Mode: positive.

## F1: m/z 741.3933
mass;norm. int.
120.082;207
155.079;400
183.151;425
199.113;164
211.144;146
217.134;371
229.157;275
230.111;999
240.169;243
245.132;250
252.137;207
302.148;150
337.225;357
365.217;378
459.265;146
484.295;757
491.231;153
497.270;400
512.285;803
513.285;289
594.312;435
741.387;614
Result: [M+H]+ of C36H52N8O9; a weak lead is CCC(C)C(NC(=O)C1CCCN1C(=O)CNC(=O)C1CCCN1C(=O)C(N)Cc1ccccc1)C(=O)N1CCCC1C(=O)NC(CC(N)=O)C(=O)O or something close to it. Confidence 0.63. Retention 2.5 min.
Fragment ions: 120.082: C8H10N+ | 183.151: C10H19N2O+ | 211.144: C11H19N2O2+ | 217.134: C13H17N2O+ | 240.169: C12H22N3O2+ | 252.137: C17H18NO+ | 741.387: C36H53N8O9+ precursor
Ranked candidates for C36H52N8O9 [M+H]+: CCC(C)C(NC(=O)C1CCCN1C(=O)CNC(=O)C1CCCN1C(=O)C(N)Cc1ccccc1)C(=O)N1CCCC1C(=O)NC(CC(N)=O)C(=O)O 0.63 | none of these 0.37

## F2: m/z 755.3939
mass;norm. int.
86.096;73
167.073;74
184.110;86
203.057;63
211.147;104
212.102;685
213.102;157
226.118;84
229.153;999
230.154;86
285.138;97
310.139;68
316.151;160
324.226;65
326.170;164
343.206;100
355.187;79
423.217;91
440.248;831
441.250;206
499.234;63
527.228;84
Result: Ion C33H55N8O12+, likely [M+H]+ of C33H54N8O12; structure open. Confidence 0.83. Retention 2.5 min.
Fragment ions: 86.096: C5H12N+ | 184.110: C13H14N+ | 211.147: C16H19+ | 212.102: C9H14N3O3+ | 213.102: C13H13N2O+ | 226.118: C10H16N3O3+

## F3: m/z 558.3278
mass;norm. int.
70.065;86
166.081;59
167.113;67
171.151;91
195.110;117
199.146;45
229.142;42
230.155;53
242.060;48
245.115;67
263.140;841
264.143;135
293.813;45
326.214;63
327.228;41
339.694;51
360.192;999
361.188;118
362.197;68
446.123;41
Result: Likely CC(C)C(N)C(=O)NC(C(=O)N1CCCC1C(=O)N1CCCC1C(=O)NC(Cc1ccccc1)C(=O)O)C(C)C or a close isomer (C29H43N5O6, [M+H]+). Class: Polypeptides. Confidence 0.75. Retention 2.7 min.
Fragment ions: 70.065: C4H8N+ | 166.081: C4H12N3O4+ | 167.113: C4H15N4O3+ | 195.110: C5H15N4O4+ | 230.155: C15H20NO+ | 326.214: C21H28NO2+ | 360.192: C19H26N3O4+ | 361.188: C18H25N4O4+
Ranked candidates for C29H43N5O6 [M+H]+: CC(C)C(N)C(=O)NC(C(=O)N1CCCC1C(=O)N1CCCC1C(=O)NC(Cc1ccccc1)C(=O)O)C(C)C 0.75 | none of these 0.25

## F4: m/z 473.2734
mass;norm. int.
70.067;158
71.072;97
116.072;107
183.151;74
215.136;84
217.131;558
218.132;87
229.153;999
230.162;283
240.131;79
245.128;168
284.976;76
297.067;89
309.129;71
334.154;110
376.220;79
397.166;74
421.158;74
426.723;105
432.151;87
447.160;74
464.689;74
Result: Ion formula probably C25H37N4O5+. A better scan would help confirm this. Confidence 0.74. Retention 2.7 min.
Fragment ions: 70.067: C4H8N+ | 116.072: C5H10NO2+ | 183.151: C10H19N2O+ | 229.153: C11H21N2O3+ | 245.128: C14H17N2O2+ | 376.220: C20H30N3O4+ (C5H7NO lost)
Ranked candidates for C25H36N4O5 [M+H]+: CCC(C)C(NC(=O)C1CCCN1C(=O)C(Cc1ccccc1)NC(=O)C1CCCN1)C(=O)O (in silico) 0.12 | none of these 0.88

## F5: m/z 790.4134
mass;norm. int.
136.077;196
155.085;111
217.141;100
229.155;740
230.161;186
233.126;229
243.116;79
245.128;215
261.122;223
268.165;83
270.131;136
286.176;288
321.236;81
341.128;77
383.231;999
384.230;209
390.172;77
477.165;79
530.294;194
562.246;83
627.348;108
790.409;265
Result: [M+H]+ of C41H55N7O9; a weak lead is CCC(C)C(NC(=O)C1CCCN1C(=O)CNC(=O)C1CCCN1C(=O)C(Cc1ccccc1)NC(=O)C1CCCN1C(=O)C(N)Cc1ccc(O)cc1)C(=O)O or something close to it. Confidence 0.63. Retention 2.9 min.
Fragment ions: 136.077: C8H10NO+ | 155.085: C12H11+ | 229.155: C11H21N2O3+ | 245.128: C14H17N2O2+ | 268.165: C13H22N3O3+ | 790.409: C41H56N7O9+ precursor
Ranked candidates for C41H55N7O9 [M+H]+: CCC(C)C(NC(=O)C1CCCN1C(=O)CNC(=O)C1CCCN1C(=O)C(Cc1ccccc1)NC(=O)C1CCCN1C(=O)C(N)Cc1ccc(O)cc1)C(=O)O 0.63 | none of these 0.37

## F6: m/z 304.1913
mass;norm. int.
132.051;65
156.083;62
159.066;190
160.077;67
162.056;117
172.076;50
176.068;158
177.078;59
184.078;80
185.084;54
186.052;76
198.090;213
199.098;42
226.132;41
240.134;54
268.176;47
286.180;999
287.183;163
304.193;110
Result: Ion formula probably C18H26NO3+. Confidence 0.61. Retention 3.9 min.
Fragment ions: 160.077: C10H10NO+ | 162.056: C9H8NO2+ | 172.076: C11H10NO+ | 286.180: C18H24NO2+ (H2O lost) | 304.193: C18H26NO3+ precursor

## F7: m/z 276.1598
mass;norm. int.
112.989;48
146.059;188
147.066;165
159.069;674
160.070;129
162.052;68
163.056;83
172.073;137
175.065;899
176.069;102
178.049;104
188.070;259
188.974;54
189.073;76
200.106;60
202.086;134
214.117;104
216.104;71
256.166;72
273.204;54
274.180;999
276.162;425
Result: The ion is C16H22NO3+. Class: Quinolines and derivatives. Confidence 0.99. Retention 4.1 min.
Fragment ions: 146.059: C9H8NO+ | 163.056: C13H7+ | 178.049: C9H8NO3+ (C7H14 lost) | 188.070: C11H10NO2+ (C5H12O lost) | 200.106: C13H14NO+ (C3H8O2 lost) | 202.086: C12H12NO2+ (C4H10O lost) | 216.104: C13H14NO2+ (C3H8O lost) | 276.162: C16H22NO3+ precursor
Ranked candidates: 1-hydroxy-2-(7-hydroxyheptyl)quinolin-1-ium-4-ol, OCCCCCCCc1cc(O)c2ccccc2[n+]1O as [M+H]+ 0.30 | 2-heptyl-1,3-dihydroxyquinolin-4-one, CCCCCCCc1c(O)c(=O)c2ccccc2n1O as [M+H]+ 0.12 | 3-hydroxy-2-(7-hydroxyheptyl)-1H-quinolin-4-one, OCCCCCCCc1nc2ccccc2c(O)c1O as [M+H]+ (in silico) 0.06 | none of these 0.52

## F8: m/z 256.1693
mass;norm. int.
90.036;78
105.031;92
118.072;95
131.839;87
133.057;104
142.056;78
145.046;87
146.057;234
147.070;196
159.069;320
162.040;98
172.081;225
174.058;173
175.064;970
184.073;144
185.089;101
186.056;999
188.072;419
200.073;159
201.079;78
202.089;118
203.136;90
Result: Ion formula probably C17H22NO+. A better scan would help confirm this. Much of the strong signal is not assigned to this ion. Retention 4.1 min.

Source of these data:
Species: Pseudomonas aeruginosa
Acquired on: microTOF LC
Strain: PA14
Extract: ethyl acetate/methanol
Genotype: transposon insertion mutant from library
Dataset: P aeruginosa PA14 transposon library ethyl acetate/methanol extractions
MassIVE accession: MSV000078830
